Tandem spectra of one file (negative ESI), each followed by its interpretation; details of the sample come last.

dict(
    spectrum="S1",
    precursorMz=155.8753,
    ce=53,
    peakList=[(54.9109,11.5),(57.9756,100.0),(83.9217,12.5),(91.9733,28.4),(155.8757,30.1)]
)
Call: Reads as inorganic or metal-containing ion. (p = 0.65). RT = 14.3 min

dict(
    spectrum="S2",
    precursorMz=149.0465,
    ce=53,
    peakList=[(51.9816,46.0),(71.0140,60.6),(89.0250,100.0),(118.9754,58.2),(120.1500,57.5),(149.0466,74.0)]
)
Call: Best ion formula, uncertain: C6H5N4O-. Some main peaks are unassigned, so the spectrum may be mixed. RT = 14.2 min

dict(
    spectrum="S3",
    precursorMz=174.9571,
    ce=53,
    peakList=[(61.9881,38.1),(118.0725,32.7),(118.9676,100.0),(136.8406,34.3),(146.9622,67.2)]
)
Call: Reads as inorganic or metal-containing ion. (p = 0.65). RT = 14.7 min

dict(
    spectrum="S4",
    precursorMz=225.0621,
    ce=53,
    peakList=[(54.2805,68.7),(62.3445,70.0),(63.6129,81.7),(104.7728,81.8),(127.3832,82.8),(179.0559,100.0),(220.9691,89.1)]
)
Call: Best ion formula, uncertain: C8H9N4O4-. Another ion of the same compound would help confirm this. Some main peaks are unassigned, so the spectrum may be mixed. RT = 14.5 min

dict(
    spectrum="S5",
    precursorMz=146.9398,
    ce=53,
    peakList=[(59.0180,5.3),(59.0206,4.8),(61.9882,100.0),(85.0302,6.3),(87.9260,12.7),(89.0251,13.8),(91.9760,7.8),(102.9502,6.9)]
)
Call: Reads as inorganic or metal-containing ion. This scan alone may not settle the call. (p = 0.78) The spectrum may be mixed. RT = 14.3 min

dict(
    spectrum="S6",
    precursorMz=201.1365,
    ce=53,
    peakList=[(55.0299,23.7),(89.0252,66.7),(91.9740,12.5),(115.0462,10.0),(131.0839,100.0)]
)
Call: No confident match or formula. RT = 14.7 min

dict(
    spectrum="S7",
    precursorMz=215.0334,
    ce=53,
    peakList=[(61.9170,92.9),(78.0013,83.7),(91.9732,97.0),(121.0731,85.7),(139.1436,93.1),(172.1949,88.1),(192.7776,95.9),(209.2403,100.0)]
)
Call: Best ion formula, uncertain: C7H8ClN4O2-. Another ion of the same compound would help confirm this. Some main peaks are unassigned, so the spectrum may be mixed. RT = 14.3 min

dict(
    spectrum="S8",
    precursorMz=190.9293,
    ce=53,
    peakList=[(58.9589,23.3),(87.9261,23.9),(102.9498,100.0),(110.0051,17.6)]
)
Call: Reads as inorganic or metal-containing ion. (p = 0.80). RT = 14.8 min

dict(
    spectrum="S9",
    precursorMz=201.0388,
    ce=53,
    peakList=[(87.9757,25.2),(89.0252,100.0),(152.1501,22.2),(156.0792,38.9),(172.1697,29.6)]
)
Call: Best ion formula, uncertain: C7H6N4NaO2-. Another ion of the same compound would help confirm this. The spectrum may be mixed. RT = 14.8 min

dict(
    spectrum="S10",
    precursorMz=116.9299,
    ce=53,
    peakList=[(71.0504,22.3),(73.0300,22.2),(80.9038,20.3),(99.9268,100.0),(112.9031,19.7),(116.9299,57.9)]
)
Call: Reads as inorganic or metal-containing ion. (p = 0.65) The spectrum may be mixed. RT = 14.4 min

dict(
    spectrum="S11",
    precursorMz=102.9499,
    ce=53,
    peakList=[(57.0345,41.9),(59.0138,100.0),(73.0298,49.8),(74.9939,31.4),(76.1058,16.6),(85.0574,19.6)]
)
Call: Unknown. The spectrum may be mixed. RT = 14.7 min

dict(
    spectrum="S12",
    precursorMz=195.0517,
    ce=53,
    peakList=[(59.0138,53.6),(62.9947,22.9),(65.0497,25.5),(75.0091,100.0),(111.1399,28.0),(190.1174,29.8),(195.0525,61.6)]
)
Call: No confident match or formula. RT = 14.8 min

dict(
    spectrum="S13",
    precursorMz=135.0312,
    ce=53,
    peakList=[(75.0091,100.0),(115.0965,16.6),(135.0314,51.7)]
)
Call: Best ion formula, uncertain: C5H3N4O-. Another ion of the same compound would help confirm this. RT = 14.4 min

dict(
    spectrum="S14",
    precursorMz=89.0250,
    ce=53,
    peakList=[(71.0140,3.1,"C3H3O2- (loss of H2O)"),(72.9933,0.7,"C2HO3- (loss of CH4)"),(87.0093,2.4),(89.0251,100.0,"C3H5O3- precursor")]
)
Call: Ion C3H5O3-, likely [M-H]- of C3H6O3; structure open. (p = 0.84). RT = 14.3 min.
Candidates for C3H6O3 [M-H]-, with the chance of each: 0.17 Lactic acid, CC(O)C(=O)O | 0.08 1,1-dihydroxypropan-2-one, CC(=O)C(O)O | 0.06 Dihydroxyacetone, O=C(CO)CO | 0.05 prop-2-ene-1,1,2-triol, C=C(O)C(O)O | 0.04 3,3-dihydroxypropanal, O=CCC(O)O | 0.60 something else

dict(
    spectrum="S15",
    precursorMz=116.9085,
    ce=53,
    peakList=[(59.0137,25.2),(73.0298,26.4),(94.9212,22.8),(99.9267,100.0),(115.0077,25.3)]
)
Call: Reads as inorganic or metal-containing ion. This scan alone may not settle the call. (p = 0.78) The spectrum may be mixed. RT = 14.7 min

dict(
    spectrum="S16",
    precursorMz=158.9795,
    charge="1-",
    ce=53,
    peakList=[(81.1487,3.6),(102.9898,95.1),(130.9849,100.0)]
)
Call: Reads as inorganic or metal-containing ion. This scan alone may not settle the call. (p = 0.78). RT = 14.9 min

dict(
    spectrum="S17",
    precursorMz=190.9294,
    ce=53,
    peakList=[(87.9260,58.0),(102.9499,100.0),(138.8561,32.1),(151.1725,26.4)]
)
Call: Reads as inorganic or metal-containing ion. (p = 0.65). RT = 14.4 min

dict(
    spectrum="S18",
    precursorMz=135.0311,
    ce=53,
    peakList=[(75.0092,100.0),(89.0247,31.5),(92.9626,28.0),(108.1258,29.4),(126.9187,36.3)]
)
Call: Best ion formula, uncertain: C5H3N4O-. The spectrum may be mixed. RT = 14.8 min

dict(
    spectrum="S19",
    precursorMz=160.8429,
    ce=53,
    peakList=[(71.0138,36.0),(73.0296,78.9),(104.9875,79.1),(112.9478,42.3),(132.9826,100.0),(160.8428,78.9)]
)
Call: Reads as inorganic or metal-containing ion. (p = 0.65) The spectrum may be mixed. RT = 14.6 min

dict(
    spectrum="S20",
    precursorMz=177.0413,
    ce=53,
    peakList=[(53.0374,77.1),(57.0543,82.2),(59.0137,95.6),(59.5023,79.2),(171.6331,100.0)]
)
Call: Best ion formula, uncertain: C7H5N4O2-. Some main peaks are unassigned, so the spectrum may be mixed. RT = 14.6 min

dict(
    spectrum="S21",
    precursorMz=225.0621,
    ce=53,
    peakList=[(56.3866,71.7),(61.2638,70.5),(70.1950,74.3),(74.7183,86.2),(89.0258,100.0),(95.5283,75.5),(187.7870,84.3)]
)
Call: Best ion formula, uncertain: C8H9N4O4-. Another ion of the same compound would help confirm this. Some main peaks are unassigned, so the spectrum may be mixed. RT = 14.9 min

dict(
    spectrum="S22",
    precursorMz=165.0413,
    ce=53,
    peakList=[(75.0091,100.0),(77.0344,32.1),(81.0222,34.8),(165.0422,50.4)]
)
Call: Best ion formula, uncertain: C6H5N4O2-. RT = 14.5 min

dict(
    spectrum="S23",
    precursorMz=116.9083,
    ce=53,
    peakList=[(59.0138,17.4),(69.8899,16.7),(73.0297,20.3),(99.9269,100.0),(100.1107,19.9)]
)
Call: No confident match or formula. The spectrum may be mixed. RT = 14.3 min

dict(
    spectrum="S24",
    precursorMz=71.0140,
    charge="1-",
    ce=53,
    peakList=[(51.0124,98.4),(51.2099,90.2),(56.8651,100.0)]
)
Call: Best ion formula, uncertain: C3H3O2-. Another ion of the same compound would help confirm this. Some main peaks are unassigned, so the spectrum may be mixed. RT = 14.7 min

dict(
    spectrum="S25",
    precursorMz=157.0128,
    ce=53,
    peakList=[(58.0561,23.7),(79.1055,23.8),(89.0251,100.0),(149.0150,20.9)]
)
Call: Best ion formula, uncertain: C5H2N4NaO-. Another ion of the same compound would help confirm this. Some main peaks are unassigned, so the spectrum may be mixed. RT = 14.7 min

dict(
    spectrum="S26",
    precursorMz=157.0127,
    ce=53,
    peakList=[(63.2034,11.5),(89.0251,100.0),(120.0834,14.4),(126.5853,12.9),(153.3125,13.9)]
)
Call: Best ion formula, uncertain: C5H2N4NaO-. Another ion of the same compound would help confirm this. Some main peaks are unassigned, so the spectrum may be mixed. RT = 14.3 min

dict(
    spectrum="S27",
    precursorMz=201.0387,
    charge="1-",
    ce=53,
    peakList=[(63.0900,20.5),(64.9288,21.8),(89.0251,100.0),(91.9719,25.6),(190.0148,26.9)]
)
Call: Best ion formula, uncertain: C7H6N4NaO2-. Another ion of the same compound would help confirm this. (p = 0.86). RT = 14.4 min

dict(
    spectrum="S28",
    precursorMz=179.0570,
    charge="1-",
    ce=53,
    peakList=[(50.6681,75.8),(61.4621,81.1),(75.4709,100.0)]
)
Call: Best ion formula, uncertain: C7H7N4O2-. This scan alone may not settle the call. Some main peaks are unassigned, so the spectrum may be mixed. RT = 14.6 min

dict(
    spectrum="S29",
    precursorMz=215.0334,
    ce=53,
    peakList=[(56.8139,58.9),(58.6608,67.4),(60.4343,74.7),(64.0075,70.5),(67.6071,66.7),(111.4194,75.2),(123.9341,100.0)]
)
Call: Best ion formula, uncertain: C7H8ClN4O2-. Another ion of the same compound would help confirm this. Some main peaks are unassigned, so the spectrum may be mixed. RT = 14.7 min

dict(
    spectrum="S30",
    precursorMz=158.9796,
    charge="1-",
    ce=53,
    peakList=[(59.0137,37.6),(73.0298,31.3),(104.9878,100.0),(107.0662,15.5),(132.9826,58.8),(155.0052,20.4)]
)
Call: Reads as inorganic or metal-containing ion. This scan alone may not settle the call. (p = 0.78). RT = 14.9 min

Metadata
Species: Rattus norvegicus
Mass spectrometer: Thermo Q Exactive Orbitrap
Sample metadata: time: 3 weeks treatment; material: serum; health: control (group housed); dose: 15 mg/kg/day; treatment: fluoxetine; chromatography: HILIC; SeQuant ZIC-HILIC (150 x 2.1mm,5um)
Dataset: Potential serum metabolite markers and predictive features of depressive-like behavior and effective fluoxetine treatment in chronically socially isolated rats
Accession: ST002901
